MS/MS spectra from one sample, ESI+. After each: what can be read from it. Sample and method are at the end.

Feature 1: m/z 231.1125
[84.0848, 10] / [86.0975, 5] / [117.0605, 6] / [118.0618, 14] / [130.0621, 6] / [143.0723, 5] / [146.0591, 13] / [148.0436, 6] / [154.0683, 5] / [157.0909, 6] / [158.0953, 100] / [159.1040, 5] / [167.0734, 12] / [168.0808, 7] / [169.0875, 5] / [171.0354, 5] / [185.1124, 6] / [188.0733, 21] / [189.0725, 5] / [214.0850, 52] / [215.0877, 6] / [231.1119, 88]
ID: Ion formula C13H15N2O2+; adduct and structure open. This scan alone may not settle the call. RT = 2.3 min

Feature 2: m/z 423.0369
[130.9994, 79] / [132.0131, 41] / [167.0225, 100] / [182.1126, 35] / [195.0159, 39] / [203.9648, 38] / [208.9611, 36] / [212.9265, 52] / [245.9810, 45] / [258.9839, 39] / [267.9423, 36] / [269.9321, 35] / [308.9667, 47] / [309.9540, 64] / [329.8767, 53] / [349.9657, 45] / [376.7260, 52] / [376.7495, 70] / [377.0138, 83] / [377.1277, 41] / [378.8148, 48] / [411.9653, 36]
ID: Likely inorganic or metal-containing ion. Confidence 0.65. RT = 1.6 min

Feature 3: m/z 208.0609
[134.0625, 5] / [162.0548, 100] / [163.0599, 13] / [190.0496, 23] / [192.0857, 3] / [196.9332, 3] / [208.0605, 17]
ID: Likely formula C10H9NO4 ([M+H]+, ion C10H10NO4+). This scan alone may not settle the call. Confidence 0.92. RT = 2.1 min.
Fragment ions: 162.0548: C9H8NO2+ loss of CH2O2 | 190.0496: C10H8NO3+ loss of H2O | 208.0605: C10H10NO4+ (precursor)

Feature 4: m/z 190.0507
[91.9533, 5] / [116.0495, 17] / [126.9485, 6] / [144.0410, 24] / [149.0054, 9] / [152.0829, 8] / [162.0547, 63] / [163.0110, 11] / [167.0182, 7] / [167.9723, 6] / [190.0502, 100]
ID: Likely formula C10H7NO3 ([M+H]+, ion C10H8NO3+). This scan alone may not settle the call. Confidence 0.75. RT = 2.0 min.
Ranked candidates for C10H7NO3 [M+H]+: Kynurenic acid, O=C(O)c1cc(=O)c2ccccc2[nH]1 (11%) | 8-hydroxy-2-quinolinecarboxylic acid, O=C(O)c1ccc2cccc(O)c2n1 (4%) | not listed (85%)
Fragment ions: 116.0495: C8H6N+ loss of C2H2O3 | 162.0547: C9H8NO2+ loss of CO | 190.0502: C10H8NO3+ (precursor)

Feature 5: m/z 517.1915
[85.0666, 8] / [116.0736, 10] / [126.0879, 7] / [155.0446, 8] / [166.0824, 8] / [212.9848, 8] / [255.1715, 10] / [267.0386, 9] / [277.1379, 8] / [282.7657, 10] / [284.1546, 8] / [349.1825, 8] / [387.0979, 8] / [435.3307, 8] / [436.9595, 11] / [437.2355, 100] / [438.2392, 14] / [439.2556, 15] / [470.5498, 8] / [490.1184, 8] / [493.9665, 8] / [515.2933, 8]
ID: Tentative composition C18H38NaO13S+. This ion alone may not settle the call. Confidence 0.60. RT = 2.5 min.
Fragment ions: 349.1825: C14H30NaO8+ | 437.2355: C18H38NaO10+ loss of SO3

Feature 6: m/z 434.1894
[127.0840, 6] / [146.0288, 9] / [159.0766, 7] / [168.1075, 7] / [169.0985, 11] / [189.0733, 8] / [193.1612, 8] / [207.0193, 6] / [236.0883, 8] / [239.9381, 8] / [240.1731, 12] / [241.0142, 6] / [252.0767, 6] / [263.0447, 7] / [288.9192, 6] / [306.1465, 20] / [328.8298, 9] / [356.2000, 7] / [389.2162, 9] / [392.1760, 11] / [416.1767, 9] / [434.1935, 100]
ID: Candidate ion formulas, none certain: C22H26F2N3O4+ (score 0.16, explains 67%). RT = 0.8 min

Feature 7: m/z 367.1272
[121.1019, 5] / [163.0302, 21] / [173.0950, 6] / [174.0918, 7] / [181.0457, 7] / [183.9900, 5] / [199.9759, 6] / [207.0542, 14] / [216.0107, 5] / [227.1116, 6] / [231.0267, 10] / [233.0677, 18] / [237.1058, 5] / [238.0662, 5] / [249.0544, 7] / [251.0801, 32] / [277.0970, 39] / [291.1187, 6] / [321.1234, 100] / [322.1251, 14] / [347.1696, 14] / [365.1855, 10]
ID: Tentative composition C20H19N2O5+. This scan alone may not settle the call. Confidence 0.73. RT = 2.2 min.
Fragment ions: 121.1019: C9H13+ | 173.0950: C12H13O+ | 174.0918: C11H12NO+ | 207.0542: C13H7N2O+ | 233.0677: C12H11NO4+• | 249.0544: C16H9O3+ | 251.0801: C15H11N2O2+ | 277.0970: C17H13N2O2+ loss of C3H6O3 | 321.1234: C19H17N2O3+ loss of CH2O2

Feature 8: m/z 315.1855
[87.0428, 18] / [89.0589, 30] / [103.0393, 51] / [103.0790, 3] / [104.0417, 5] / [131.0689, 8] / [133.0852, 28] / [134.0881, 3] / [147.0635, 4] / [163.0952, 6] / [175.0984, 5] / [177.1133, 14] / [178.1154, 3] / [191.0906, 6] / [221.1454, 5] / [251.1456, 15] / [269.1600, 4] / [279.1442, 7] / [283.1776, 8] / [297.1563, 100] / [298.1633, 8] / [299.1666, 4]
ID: Probably not a sample metabolite as such: magnesium adduct ion, MgC15H31O3S+. Confidence 0.50. RT = 2.2 min

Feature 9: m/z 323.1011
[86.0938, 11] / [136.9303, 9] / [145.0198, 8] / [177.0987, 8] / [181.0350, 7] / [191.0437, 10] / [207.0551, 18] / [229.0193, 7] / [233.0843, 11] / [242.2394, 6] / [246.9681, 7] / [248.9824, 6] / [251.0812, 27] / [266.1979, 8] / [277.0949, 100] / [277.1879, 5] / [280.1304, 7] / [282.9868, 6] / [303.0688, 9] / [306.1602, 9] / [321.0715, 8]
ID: Tentative composition C18H15N2O4+. This scan alone may not settle the call. RT = 1.9 min

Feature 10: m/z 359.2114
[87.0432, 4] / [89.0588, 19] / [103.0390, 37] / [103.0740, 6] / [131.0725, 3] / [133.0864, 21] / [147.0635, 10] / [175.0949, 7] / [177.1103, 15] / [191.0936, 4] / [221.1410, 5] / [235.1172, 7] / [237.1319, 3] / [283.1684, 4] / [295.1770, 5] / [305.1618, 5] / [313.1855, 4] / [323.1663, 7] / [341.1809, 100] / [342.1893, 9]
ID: Probably not a sample metabolite as such: magnesium adduct ion, MgC17H35O4S+. Confidence 0.81. RT = 2.4 min

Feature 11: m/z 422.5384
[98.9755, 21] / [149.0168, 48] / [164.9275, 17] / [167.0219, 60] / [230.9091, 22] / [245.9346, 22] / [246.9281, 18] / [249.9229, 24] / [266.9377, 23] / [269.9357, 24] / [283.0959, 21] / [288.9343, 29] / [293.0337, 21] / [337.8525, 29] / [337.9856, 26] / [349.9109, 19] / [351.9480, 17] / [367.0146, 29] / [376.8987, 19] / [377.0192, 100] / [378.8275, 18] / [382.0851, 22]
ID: Likely inorganic or metal-containing ion. Confidence 0.65. RT = 1.5 min

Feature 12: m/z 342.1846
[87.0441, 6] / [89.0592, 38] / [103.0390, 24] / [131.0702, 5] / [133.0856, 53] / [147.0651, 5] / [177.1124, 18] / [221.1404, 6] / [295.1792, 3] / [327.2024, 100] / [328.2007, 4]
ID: Probably not a sample metabolite as such: magnesium adduct ion, MgC18H28N3S+. Confidence 0.64. RT = 2.4 min

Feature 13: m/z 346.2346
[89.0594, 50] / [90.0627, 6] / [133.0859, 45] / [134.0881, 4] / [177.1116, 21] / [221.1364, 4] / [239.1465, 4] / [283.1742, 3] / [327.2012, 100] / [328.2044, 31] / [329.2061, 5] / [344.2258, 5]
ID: Tentatively heptaethylene glycol, OCCOCCOCCOCCOCCOCCOCCO (C14H30O8, [M+NH4]+). The selected precursor is its M+2 isotope peak. Confidence 0.53. RT = 2.4 min

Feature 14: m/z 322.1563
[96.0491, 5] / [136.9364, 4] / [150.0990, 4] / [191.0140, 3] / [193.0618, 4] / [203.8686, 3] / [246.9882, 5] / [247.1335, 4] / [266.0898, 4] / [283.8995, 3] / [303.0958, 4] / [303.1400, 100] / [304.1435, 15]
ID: Tentative composition C19H20N3O2+. This scan alone may not settle the call. RT = 2.1 min

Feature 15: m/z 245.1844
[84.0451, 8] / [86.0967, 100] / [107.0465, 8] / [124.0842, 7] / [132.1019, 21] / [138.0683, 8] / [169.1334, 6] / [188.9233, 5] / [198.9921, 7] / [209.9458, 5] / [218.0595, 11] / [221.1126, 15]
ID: [M+H]+ of C12H24N2O3; a weak lead is Leucylleucine, CC(C)CC(N)C(=O)NC(CC(C)C)C(=O)O or something close to it. Likely class: Carboxylic acids and derivatives. This scan alone may not settle the call. Confidence 0.68. RT = 2.4 min.
Ranked candidates for C12H24N2O3 [M+H]+: Leucylleucine, CC(C)CC(N)C(=O)NC(CC(C)C)C(=O)O (42%) | H-Leu-Ile-OH, CCC(C)C(NC(=O)C(N)CC(C)C)C(=O)O (4%) | H-Ile-Leu-OH, CCC(C)C(N)C(=O)NC(CC(C)C)C(=O)O (3%) | Isoleucylisoleucine, CCC(C)C(N)C(=O)NC(C(=O)O)C(C)CC (3%) | not listed (48%)
Fragment ions: 84.0451: C4H6NO+ | 86.0967: C5H12N+ | 132.1019: C6H14NO2+ | 169.1334: C9H17N2O+ loss of C3H8O2

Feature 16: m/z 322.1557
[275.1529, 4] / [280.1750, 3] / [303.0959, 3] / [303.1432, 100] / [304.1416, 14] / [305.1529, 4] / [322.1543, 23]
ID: Tentative composition C19H20N3O2+. This scan alone may not settle the call. RT = 2.1 min

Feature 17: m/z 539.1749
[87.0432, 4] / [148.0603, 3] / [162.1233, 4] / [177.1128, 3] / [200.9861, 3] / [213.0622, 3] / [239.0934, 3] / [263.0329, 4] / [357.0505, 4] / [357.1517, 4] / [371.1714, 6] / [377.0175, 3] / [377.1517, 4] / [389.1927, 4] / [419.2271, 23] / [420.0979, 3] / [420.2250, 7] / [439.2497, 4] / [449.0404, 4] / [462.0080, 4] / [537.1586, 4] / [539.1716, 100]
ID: By mass alone: 162.1233 C6H16N3O2+, 87.0432 C4H7O2+. RT = 2.5 min

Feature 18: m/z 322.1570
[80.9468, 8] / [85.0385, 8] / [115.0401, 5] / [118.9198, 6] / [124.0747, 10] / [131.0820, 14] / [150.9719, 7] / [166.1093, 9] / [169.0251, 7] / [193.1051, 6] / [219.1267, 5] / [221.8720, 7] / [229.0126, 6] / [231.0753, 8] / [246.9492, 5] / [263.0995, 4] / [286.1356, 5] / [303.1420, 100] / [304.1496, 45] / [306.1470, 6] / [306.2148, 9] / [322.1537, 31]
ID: Tentative composition C19H20N3O2+. This scan alone may not settle the call. RT = 2.1 min

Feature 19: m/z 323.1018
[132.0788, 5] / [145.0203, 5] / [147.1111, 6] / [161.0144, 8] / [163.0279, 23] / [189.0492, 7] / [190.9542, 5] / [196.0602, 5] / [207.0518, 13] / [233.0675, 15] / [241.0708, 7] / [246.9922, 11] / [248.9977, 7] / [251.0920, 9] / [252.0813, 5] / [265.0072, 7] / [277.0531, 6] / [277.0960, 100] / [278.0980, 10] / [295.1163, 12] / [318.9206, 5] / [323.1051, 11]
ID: Likely metal adduct ion. Confidence 0.51. RT = 1.9 min

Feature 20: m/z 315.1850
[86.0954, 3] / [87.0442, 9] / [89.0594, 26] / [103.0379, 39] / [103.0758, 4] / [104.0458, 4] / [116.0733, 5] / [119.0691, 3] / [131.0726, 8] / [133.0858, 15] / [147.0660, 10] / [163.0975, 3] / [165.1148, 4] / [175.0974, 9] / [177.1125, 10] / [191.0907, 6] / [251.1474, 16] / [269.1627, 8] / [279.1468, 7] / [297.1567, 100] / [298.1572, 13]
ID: Probably not a sample metabolite as such: magnesium adduct ion, MgC15H31O3S+. Confidence 0.50. RT = 2.2 min

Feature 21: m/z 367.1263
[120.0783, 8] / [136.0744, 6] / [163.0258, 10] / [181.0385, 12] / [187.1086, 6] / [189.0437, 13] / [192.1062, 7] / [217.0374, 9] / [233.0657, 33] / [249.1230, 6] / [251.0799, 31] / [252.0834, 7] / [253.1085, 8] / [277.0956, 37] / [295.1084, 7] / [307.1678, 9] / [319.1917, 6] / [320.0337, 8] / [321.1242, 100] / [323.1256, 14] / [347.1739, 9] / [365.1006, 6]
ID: Tentative composition C20H19N2O5+. This scan alone may not settle the call. Confidence 0.72. RT = 2.2 min.
Fragment ions: 163.0258: C8H5NO3+• | 251.0799: C12H13NO5+• | 277.0956: C17H13N2O2+ loss of C3H6O3 | 295.1084: C17H15N2O3+ loss of C3H4O2 | 321.1242: C19H17N2O3+ loss of CH2O2

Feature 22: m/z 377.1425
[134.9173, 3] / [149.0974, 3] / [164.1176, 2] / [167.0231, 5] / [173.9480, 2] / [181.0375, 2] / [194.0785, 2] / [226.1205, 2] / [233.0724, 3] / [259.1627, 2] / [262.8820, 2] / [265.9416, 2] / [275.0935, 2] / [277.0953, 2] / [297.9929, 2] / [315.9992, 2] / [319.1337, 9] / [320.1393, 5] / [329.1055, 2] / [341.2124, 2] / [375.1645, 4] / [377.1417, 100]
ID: Tentative composition C14H26NaO10+. This scan alone may not settle the call. RT = 2.4 min

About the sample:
Organism or sample type: Homo sapiens
Mass spectrometer: maXis impact HD
Preparation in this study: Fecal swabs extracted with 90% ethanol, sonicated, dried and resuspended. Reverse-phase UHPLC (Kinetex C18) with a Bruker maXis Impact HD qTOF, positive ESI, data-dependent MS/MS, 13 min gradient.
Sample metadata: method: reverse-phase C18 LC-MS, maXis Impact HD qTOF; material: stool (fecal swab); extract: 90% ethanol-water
Study: American Gut Phase 1 - Metabolomics
